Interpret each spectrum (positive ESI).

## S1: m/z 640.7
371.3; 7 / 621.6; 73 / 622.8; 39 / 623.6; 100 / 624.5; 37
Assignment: Likely inorganic or metal-containing ion. (p = 0.65). Elutes at 18.9 min.

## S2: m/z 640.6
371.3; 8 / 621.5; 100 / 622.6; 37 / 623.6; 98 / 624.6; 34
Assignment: Likely inorganic or metal-containing ion. (p = 0.65). Elutes at 18.9 min.

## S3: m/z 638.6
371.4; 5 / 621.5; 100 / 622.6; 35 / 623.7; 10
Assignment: Best ion formula, uncertain: C39H76NO5+. Elutes at 18.9 min.

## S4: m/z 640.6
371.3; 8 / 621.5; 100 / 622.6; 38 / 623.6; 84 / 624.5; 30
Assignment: Likely inorganic or metal-containing ion. (p = 0.65). Elutes at 19.0 min.

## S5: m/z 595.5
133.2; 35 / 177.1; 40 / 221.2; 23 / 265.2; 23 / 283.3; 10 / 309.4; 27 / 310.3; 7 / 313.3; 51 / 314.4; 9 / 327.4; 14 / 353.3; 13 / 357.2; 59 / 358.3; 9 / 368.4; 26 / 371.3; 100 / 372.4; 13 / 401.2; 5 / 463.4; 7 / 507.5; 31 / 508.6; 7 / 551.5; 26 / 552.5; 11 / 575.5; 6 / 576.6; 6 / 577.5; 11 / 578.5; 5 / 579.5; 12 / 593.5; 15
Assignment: Best ion formula, uncertain: C37H71O5+. Elutes at 19.1 min.

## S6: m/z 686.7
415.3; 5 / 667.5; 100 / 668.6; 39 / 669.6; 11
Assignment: Likely inorganic or metal-containing ion. (p = 0.65). Elutes at 20.3 min.

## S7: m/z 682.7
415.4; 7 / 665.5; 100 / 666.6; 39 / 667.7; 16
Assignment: Likely inorganic or metal-containing ion. (p = 0.65). Elutes at 20.3 min.

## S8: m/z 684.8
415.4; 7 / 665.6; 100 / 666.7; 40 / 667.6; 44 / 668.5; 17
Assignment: Likely inorganic or metal-containing ion. (p = 0.65). Elutes at 20.5 min.

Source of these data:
Organism or sample type: Halalkaliarchaeum desulfuricum
MS platform: LTQ XL
Sample metadata: material: archaeal biomass lipid extract; setting: hypersaline lake isolate
Data set: Lipidome of archaea From Hypersaline Lakes2
